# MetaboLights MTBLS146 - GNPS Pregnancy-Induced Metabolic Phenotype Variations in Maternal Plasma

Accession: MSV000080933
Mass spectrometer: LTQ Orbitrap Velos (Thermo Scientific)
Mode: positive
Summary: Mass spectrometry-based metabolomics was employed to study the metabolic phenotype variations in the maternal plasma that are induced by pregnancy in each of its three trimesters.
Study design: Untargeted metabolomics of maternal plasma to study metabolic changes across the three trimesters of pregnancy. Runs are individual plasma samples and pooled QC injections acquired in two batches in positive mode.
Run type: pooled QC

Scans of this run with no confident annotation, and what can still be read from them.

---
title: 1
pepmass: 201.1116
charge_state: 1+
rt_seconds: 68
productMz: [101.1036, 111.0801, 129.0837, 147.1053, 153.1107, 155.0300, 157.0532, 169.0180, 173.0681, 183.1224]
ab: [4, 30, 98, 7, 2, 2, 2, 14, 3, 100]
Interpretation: Tentative composition C10H17O4+. A better scan would help confirm this. Some main peaks are unassigned, so the spectrum may be mixed.

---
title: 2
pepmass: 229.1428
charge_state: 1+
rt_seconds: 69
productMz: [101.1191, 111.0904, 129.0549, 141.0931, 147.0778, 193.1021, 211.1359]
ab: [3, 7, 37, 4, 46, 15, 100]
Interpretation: Likely formula C12H20O4 ([M+H]+, ion C12H21O4+).

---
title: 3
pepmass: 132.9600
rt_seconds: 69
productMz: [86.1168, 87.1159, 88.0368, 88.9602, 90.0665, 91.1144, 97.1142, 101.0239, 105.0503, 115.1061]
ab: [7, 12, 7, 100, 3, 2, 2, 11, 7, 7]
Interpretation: Likely inorganic or metal-containing ion. A better scan would help confirm this. Estimated probability 0.78.

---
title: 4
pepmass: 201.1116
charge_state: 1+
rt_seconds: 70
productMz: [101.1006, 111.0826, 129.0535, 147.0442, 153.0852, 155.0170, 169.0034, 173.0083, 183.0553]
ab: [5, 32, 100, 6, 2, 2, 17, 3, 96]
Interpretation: Tentative composition C10H17O4+. A better scan would help confirm this. Some main peaks are unassigned, so the spectrum may be mixed.

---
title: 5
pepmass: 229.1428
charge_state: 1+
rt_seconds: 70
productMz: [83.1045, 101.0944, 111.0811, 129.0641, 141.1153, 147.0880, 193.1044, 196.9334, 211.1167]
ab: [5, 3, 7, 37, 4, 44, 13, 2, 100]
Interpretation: Tentative composition C12H21O4+. A better scan would help confirm this. Some main peaks are unassigned, so the spectrum may be mixed.

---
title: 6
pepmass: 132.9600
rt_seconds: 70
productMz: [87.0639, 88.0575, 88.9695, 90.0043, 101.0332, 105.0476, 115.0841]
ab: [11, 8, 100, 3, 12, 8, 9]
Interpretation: Likely inorganic or metal-containing ion. A better scan would help confirm this. Estimated probability 0.78.

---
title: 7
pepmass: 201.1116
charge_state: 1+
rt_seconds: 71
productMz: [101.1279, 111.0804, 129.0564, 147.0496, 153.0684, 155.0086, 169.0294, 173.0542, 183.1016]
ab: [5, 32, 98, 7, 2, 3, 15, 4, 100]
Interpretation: Tentative composition C10H17O4+. Estimated probability 0.71.
Assigned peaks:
  183.1016: C10H15O3+ (loss of H2O)
  111.0804: C7H11O+ (loss of C3H6O3)
Possible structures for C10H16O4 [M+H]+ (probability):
  1,6-dioxacyclododecane-7,12-dione, O=C1CCCCC(=O)OCCCCO1 (14%)
  (2-propyl-1,3-dioxolan-4-yl)methyl prop-2-enoate, C=CC(=O)OCC1COC(CCC)O1 (4%)
  other (82%)

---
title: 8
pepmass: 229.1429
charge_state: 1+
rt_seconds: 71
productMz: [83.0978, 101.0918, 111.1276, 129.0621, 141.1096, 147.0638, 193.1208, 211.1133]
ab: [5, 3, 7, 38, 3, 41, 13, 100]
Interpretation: Tentative composition C12H21O4+. A better scan would help confirm this. Some main peaks are unassigned, so the spectrum may be mixed.
